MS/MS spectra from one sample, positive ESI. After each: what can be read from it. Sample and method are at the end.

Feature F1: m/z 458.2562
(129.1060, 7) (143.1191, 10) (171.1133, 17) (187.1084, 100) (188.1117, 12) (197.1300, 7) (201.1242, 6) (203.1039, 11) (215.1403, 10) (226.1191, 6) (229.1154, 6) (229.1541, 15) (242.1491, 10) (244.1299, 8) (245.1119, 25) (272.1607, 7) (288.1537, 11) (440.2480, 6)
By mass alone: 143.1191 C7H15N2O+. Observed at 167 s.

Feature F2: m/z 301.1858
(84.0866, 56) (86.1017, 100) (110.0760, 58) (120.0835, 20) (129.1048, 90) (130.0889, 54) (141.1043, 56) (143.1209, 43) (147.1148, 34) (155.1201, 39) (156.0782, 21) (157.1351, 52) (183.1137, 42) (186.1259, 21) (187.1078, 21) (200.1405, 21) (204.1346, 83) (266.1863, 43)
Unknown. Observed at 170 s.

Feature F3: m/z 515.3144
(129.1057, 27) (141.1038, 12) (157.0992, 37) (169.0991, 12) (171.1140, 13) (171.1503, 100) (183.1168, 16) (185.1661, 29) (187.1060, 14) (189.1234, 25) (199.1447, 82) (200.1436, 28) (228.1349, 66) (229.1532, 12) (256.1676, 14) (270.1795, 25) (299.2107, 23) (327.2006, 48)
Likely formula C23H42N6O7 ([M+H]+, ion C23H43N6O7+). Estimated probability 0.90. Observed at 170 s.
Peaks: 327.2006: C10H27N6O6+; 270.1795: C8H24N5O5+; 228.1349: C10H18N3O3+; 200.1436: C14H18N+; 199.1447: C10H19N2O2+; 189.1234: C8H17N2O3+; 185.1661: C10H21N2O+; 183.1168: C14H15+; 171.1503: C9H19N2O+; 171.1140: C8H15N2O2+; 141.1038: C7H13N2O+
Possible structures for C23H42N6O7 [M+H]+ (probability): CC(NC(=O)C(NC(=O)CNC(=O)C(C)NC(=O)C(NC(=O)C(N)C(C)C)C(C)C)C(C)C)C(=O)O (in silico) (0.17); something else (0.83)

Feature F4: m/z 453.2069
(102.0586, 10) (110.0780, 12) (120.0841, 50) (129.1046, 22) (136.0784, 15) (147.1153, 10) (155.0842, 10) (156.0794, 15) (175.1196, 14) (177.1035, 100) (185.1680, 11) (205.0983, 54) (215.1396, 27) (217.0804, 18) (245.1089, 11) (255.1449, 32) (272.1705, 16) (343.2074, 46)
Mass differences fit C12H20O10 to 129.1046. Observed at 170 s.

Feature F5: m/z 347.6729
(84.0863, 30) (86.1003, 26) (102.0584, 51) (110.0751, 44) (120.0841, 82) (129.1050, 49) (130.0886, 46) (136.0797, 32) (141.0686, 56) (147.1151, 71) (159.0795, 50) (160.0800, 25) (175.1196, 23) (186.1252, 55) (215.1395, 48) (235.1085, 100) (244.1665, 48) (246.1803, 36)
No annotation. Observed at 170 s.

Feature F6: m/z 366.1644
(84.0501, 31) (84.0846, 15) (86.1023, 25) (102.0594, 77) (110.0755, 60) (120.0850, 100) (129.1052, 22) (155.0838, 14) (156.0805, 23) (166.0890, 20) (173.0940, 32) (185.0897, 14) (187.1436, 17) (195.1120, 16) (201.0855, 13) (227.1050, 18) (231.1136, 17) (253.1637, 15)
Best ion formula, uncertain: C17H24N3O6+. Some main peaks are unassigned, so the spectrum may be mixed. Observed at 170 s.

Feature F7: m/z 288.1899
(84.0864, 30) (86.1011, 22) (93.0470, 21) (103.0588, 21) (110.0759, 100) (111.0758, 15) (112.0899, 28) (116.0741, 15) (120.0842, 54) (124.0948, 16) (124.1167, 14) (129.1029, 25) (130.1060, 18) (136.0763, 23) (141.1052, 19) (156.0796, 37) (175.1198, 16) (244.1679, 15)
Best ion formula, uncertain: C13H26N3O4+. The call may need more than this one scan. Some main peaks are unassigned, so the spectrum may be mixed. Observed at 171 s.

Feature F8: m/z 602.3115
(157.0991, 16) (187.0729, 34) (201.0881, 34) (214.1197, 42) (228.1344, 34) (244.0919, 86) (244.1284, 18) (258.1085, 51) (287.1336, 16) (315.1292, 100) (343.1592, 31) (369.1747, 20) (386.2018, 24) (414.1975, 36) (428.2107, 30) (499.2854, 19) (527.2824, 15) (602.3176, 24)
Likely formula C25H43N7O10 ([M+H]+, ion C25H44N7O10+). Estimated probability 0.89. Observed at 171 s.
Peaks: 602.3176: precursor; 527.2824: C23H39N6O8+; 428.2107: C13H30N7O9+; 369.1747: C11H25N6O8+; 343.1592: C9H23N6O8+; 315.1292: C11H23O10+; 258.1085: C10H16N3O5+; 244.1284: C8H16N6O3+•; 228.1344: C10H18N3O3+; 214.1197: C9H16N3O3+

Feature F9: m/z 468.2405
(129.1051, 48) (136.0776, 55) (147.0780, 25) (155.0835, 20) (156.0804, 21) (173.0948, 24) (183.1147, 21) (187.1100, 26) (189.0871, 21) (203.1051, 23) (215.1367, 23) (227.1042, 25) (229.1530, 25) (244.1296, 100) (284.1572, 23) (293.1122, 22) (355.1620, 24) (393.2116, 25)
Mass differences fit C2H5NO2 to 393.2116. Observed at 172 s.

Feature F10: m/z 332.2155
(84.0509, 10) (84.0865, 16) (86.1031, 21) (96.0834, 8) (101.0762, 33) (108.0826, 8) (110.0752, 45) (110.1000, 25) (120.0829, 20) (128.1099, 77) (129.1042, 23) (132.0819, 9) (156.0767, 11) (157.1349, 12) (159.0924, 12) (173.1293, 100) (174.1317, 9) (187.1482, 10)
The ion is C15H30N3O5+. A better scan would help confirm this. Some main peaks are unassigned, so the spectrum may be mixed. Observed at 174 s.

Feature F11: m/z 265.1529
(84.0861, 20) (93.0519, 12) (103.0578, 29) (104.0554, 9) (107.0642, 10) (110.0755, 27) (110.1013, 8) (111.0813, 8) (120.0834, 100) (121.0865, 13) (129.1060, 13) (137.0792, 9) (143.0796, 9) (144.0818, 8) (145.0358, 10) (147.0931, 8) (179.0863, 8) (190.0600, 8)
Best ion formula, uncertain: C14H21N2O3+. Some main peaks are unassigned, so the spectrum may be mixed. Observed at 174 s.

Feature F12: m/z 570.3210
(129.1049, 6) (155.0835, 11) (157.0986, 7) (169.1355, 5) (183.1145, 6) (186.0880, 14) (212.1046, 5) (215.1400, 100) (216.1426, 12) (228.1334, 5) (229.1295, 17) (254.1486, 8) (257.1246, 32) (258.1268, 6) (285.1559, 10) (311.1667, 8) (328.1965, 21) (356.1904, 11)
Likely formula C25H43N7O8 ([M+H]+, ion C25H44N7O8+). Estimated probability 0.73. Observed at 174 s.
Peaks: 356.1904: C10H26N7O7+; 311.1667: C20H23O3+; 229.1295: C9H17N4O3+; 215.1400: C10H19N2O3+; 212.1046: C9H14N3O3+; 186.0880: C7H12N3O3+; 183.1145: C9H15N2O2+; 157.0986: C7H13N2O2+

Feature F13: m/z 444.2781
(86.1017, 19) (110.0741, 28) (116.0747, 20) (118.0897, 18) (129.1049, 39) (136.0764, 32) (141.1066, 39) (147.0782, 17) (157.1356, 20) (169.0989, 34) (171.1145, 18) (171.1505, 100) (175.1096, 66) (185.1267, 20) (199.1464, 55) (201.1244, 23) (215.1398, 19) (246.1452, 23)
By mass alone: 171.1505 C9H19N2O+, 136.0764 C8H10NO+. Observed at 174 s.

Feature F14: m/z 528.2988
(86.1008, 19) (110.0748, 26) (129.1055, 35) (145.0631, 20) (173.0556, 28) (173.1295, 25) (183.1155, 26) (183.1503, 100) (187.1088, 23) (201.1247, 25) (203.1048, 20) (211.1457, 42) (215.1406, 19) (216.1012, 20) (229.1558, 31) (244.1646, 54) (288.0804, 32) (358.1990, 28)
By mass alone: 173.0556 C6H9N2O4+. Observed at 175 s.

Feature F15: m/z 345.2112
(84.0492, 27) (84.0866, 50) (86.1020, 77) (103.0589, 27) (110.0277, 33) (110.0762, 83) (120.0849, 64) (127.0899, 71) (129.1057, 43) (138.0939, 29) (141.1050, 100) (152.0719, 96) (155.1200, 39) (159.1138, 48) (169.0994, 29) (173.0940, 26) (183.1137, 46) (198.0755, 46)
The ion is C15H29N4O5+. A better scan would help confirm this. Some main peaks are unassigned, so the spectrum may be mixed. Observed at 175 s.

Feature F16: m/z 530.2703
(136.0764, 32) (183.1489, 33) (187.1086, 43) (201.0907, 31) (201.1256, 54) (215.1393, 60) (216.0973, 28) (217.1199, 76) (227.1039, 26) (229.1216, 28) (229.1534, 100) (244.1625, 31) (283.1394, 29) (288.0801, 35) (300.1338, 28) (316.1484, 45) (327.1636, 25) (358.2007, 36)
By mass alone: 136.0764 C8H10NO+. Observed at 176 s.

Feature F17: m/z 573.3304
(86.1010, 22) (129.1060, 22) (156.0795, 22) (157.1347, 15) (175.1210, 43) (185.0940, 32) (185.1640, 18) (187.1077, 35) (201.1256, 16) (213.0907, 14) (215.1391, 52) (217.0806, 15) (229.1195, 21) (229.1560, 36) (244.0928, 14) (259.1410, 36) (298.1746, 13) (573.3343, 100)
By mass alone: 157.1347 C8H17N2O+. Observed at 177 s.

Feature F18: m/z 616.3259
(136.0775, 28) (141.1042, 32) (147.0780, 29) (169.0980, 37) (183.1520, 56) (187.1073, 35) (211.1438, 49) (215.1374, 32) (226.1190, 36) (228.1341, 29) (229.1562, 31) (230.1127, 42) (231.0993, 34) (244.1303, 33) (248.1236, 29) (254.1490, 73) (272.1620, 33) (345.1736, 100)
By mass alone: 169.0980 C8H13N2O2+. Observed at 177 s.

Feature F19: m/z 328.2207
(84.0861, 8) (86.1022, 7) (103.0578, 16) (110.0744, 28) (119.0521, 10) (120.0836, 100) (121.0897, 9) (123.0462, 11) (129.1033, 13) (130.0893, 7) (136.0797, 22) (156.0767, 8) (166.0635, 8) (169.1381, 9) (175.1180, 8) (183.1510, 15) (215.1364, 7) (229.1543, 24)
Best ion formula, uncertain: C16H30N3O4+. A better scan would help confirm this. Some main peaks are unassigned, so the spectrum may be mixed. Observed at 178 s.

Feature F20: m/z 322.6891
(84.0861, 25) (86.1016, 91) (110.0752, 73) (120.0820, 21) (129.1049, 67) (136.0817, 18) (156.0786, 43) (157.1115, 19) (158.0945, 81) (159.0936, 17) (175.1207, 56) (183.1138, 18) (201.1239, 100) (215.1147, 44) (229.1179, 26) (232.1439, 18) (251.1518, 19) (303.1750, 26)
By mass alone: 120.0820 C8H10N+. Observed at 178 s.

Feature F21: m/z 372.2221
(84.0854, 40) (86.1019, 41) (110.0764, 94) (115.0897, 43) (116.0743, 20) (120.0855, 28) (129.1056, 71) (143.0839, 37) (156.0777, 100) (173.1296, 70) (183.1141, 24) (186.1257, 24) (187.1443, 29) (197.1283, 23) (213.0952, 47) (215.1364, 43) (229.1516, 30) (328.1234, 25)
Unknown. Observed at 179 s.

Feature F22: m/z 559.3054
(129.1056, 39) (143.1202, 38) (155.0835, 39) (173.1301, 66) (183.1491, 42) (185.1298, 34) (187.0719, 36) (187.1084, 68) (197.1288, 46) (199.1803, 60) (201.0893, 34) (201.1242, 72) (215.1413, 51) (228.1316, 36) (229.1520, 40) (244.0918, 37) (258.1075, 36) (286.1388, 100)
Likely formula C24H42N6O9 ([M+H]+, ion C24H43N6O9+). A better scan would help confirm this. Estimated probability 0.90. Observed at 179 s.
Peaks: 228.1316: C5H18N5O5+; 201.1242: C9H17N2O3+; 201.0893: C9H9N6+; 197.1288: C10H17N2O2+; 187.1084: C8H15N2O3+; 187.0719: C7H11N2O4+; 185.1298: C9H17N2O2+; 183.1491: C10H19N2O+; 173.1301: C8H17N2O2+

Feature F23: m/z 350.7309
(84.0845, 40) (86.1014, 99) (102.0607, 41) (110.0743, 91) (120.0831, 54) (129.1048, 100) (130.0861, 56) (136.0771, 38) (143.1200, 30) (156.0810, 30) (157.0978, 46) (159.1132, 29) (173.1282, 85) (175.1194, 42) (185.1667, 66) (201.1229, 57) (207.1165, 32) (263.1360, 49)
No annotation. Observed at 180 s.

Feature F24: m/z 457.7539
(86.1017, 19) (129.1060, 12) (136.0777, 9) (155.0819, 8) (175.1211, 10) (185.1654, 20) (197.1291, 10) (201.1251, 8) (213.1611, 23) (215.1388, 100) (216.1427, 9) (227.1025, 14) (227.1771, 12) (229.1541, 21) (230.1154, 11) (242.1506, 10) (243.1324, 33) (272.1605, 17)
No confident match or formula. Observed at 180 s.

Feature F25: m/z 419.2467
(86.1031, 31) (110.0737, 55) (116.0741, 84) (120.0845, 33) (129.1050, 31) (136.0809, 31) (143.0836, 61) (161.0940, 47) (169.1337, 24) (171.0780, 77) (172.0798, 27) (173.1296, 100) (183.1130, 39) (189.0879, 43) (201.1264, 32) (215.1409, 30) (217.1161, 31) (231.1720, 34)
Best ion formula, uncertain: C18H35N4O7+. Estimated probability 0.58. Observed at 181 s.
Peaks: 231.1720: C11H23N2O3+; 215.1409: C10H19N2O3+; 201.1264: C12H15N3+•; 189.0879: C7H13N2O4+; 183.1130: C9H15N2O2+; 173.1296: C8H17N2O2+; 171.0780: C7H11N2O3+; 169.1337: C9H17N2O+
Possible structures for C18H34N4O7 [M+H]+ (probability): CC(C)CC(NC(=O)C(NC(=O)C(NC(=O)C(N)CO)C(C)O)C(C)C)C(=O)O (0.10); CCC(C)C(NC(=O)C(NC(=O)C(NC(=O)C(N)CO)C(C)O)C(C)C)C(=O)O (in silico) (0.04); something else (0.86)

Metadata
Sample origin: Mus musculus
Instrument: maXis 4G
Sample metadata: extract: methanol-water (7:3); material: duodenum; treatment: taurocholic acid gavage
Project: Bile acids gavage experiment
